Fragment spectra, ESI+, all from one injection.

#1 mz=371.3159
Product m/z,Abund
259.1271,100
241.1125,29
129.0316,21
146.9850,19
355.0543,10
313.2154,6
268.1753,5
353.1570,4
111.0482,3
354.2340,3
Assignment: Ion formula C22H43O4+; adduct and structure open. This scan alone may not settle the call. Some main peaks are unassigned, so the spectrum may be mixed. It comes off at 4.9 min.

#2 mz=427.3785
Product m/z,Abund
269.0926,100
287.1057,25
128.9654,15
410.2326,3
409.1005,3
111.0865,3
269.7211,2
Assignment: Ion formula C26H51O4+; adduct and structure open. This scan alone may not settle the call. Some main peaks are unassigned, so the spectrum may be mixed. It comes off at 5.0 min.

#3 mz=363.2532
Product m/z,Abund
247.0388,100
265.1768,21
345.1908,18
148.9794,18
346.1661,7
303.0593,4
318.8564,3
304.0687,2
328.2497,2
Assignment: Tentative composition C22H35O4+. This scan alone may not settle the call. Some main peaks are unassigned, so the spectrum may be mixed. It comes off at 5.0 min.

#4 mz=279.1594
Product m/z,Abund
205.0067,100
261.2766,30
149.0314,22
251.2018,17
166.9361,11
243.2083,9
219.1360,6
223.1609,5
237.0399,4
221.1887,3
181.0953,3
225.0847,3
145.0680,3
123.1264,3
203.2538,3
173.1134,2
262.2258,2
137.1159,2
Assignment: Tentative composition C16H23O4+. This scan alone may not settle the call. Some main peaks are unassigned, so the spectrum may be mixed. It comes off at 5.0 min.

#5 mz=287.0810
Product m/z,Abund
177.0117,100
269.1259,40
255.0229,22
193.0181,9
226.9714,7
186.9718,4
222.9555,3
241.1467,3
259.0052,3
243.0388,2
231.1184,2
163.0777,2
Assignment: Tentative composition C9H21O6P2+. This scan alone may not settle the call. Some main peaks are unassigned, so the spectrum may be mixed. It comes off at 5.0 min.

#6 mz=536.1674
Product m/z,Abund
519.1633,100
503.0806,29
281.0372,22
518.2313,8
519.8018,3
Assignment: Likely siloxane background ion. This scan alone may not settle the call. It comes off at 5.1 min.

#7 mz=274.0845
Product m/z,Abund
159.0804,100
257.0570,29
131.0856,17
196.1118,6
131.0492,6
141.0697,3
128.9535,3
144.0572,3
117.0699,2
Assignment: Tentative composition C11H17NO5P+. It comes off at 5.2 min.
Peak assignments: 131.0492 = C9H7O+ (loss of C2H10NO4P); 131.0856 = C10H11+ (loss of CH6NO5P); 257.0570 = C11H14O5P+ (loss of NH3)

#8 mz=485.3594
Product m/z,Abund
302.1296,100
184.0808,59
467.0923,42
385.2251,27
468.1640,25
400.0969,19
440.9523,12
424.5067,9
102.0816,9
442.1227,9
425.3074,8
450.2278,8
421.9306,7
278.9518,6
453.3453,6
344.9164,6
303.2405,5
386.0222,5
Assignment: Ion formula C26H49N2O6+; adduct and structure open. This scan alone may not settle the call. It comes off at 5.3 min.

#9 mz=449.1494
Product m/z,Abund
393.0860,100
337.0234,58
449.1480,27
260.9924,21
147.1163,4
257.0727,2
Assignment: Tentative composition C19H31O8P2+. This scan alone may not settle the call. It comes off at 5.4 min.
Peak assignments: 260.9924 = C5H11O8P2+ (loss of C14H20); 337.0234 = C11H15O8P2+ (loss of C8H16); 393.0860 = C15H23O8P2+ (loss of C4H8); 449.1480 = C19H31O8P2+ precursor
Possible structures for C19H30O8P2 [M+H]+ (probability): CC(C)(C)c1ccc(OP2(=O)OCC3(COP(=O)(O)OC3)CO2)c(C(C)(C)C)c1 0.32; not listed 0.68

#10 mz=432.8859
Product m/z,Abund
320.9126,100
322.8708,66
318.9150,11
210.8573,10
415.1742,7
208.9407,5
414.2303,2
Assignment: Likely inorganic or metal-containing ion. It comes off at 5.4 min.

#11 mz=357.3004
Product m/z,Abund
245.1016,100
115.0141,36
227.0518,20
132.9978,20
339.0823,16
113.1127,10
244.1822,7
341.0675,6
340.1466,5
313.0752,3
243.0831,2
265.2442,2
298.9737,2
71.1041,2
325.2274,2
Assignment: Ion formula C21H41O4+; adduct and structure open. This scan alone may not settle the call. Some main peaks are unassigned, so the spectrum may be mixed. It comes off at 5.7 min.

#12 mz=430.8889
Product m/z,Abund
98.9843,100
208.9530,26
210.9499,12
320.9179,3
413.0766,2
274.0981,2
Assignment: Likely inorganic or metal-containing ion. It comes off at 5.7 min.

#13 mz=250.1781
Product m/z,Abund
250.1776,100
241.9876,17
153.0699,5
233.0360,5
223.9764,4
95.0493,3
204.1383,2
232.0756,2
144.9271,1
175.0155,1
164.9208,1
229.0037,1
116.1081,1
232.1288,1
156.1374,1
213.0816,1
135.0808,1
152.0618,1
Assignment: Ion formula C13H25NNaO2+; adduct and structure open. Another ion of the same compound would help confirm this. It comes off at 5.7 min.

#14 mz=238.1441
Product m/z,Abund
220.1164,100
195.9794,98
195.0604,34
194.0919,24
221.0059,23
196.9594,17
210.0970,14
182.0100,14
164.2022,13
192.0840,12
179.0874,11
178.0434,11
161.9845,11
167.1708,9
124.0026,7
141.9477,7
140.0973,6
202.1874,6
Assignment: Tentative composition C13H20NO3+. This scan alone may not settle the call. Some main peaks are unassigned, so the spectrum may be mixed. It comes off at 5.8 min.

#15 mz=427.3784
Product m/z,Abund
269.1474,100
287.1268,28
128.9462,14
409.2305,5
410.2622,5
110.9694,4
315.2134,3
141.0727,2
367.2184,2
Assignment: Ion formula C26H51O4+; adduct and structure open. This scan alone may not settle the call. Some main peaks are unassigned, so the spectrum may be mixed. It comes off at 6.0 min.

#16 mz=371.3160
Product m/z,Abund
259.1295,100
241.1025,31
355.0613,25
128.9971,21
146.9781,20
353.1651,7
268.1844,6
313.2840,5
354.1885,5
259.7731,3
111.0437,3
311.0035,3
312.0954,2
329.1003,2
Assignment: Ion formula C22H43O4+; adduct and structure open. This scan alone may not settle the call. Some main peaks are unassigned, so the spectrum may be mixed. It comes off at 6.0 min.

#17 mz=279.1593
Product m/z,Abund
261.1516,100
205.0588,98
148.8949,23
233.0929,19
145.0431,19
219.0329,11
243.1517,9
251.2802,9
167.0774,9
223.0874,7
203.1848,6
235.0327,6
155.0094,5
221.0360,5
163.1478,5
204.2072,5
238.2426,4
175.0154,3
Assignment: Tentative composition C16H23O4+. It comes off at 6.0 min.

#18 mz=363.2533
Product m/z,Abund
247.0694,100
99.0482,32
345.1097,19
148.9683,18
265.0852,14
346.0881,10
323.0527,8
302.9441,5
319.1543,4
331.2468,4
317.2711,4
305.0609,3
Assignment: Ion formula C22H35O4+; adduct and structure open. This scan alone may not settle the call. Some main peaks are unassigned, so the spectrum may be mixed. It comes off at 6.0 min.

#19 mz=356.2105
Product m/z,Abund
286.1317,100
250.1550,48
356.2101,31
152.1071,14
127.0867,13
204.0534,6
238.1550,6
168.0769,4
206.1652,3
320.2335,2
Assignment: Low-mass fragments fit 152.1071 C9H14NO+, 127.0867 C6H11N2O+. No formula scored well. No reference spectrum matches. It comes off at 6.1 min.

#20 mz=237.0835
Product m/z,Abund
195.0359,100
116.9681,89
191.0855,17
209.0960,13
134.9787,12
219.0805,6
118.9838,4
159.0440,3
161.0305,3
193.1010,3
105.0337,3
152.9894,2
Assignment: Likely calcium adduct ion: CaC8H21O3S+. This scan alone may not settle the call. It comes off at 6.1 min.

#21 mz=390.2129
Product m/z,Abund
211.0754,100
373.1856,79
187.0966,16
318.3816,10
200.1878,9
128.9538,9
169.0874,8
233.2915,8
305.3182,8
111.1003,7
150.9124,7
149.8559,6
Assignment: Tentative composition C18H32NO8+. Another ion of the same compound would help confirm this. It comes off at 6.3 min.
Peak assignments: 187.0966 = C9H15O4+; 211.0754 = C14H11O2+ (loss of C4H21NO6); 373.1856 = C18H29O8+ (loss of NH3)

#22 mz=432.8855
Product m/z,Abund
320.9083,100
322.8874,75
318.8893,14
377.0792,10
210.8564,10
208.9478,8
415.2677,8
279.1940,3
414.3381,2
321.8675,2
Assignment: Likely inorganic or metal-containing ion. This scan alone may not settle the call. It comes off at 6.4 min.

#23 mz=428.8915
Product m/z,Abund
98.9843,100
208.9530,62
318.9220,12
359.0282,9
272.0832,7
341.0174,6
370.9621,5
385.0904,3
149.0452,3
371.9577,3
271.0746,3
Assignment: Likely Tris(1,3-dichloro-2-propyl) phosphate, O=P(OC(CCl)CCl)(OC(CCl)CCl)OC(CCl)CCl or a close isomer (C9H15Cl6O4P, [M+H]+). Likely class: Organic phosphoric acids and derivatives. It comes off at 6.5 min.
Peak assignments: 208.9530 = C3H8Cl2O4P+
Possible structures for C9H15Cl6O4P [M+H]+ (probability): Tris(1,3-dichloro-2-propyl) phosphate, O=P(OC(CCl)CCl)(OC(CCl)CCl)OC(CCl)CCl 0.40; not listed 0.60

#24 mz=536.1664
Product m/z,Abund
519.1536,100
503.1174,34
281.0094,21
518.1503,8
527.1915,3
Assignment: Likely siloxane background ion. This scan alone may not settle the call. It comes off at 6.6 min.

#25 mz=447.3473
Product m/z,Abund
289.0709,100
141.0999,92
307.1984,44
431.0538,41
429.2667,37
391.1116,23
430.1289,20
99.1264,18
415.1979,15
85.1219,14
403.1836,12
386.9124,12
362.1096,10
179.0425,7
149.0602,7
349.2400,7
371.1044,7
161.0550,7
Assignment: Tentative composition C28H47O4+. Some main peaks are unassigned, so the spectrum may be mixed. It comes off at 6.7 min.

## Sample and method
Sample origin: Homo sapiens
Instrument: LTQ Orbitrap Velos
Preparation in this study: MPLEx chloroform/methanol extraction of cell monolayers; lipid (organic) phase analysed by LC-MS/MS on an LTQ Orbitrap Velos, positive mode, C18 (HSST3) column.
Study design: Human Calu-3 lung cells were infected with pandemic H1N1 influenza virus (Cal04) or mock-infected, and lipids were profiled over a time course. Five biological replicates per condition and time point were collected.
Material: cultured lung cells, lipid extract
Extract: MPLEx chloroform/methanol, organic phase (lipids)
Time: 12 h
Method: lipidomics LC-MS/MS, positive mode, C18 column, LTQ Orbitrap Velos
Treatment: mock infection
Strain: Calu-3
Dataset: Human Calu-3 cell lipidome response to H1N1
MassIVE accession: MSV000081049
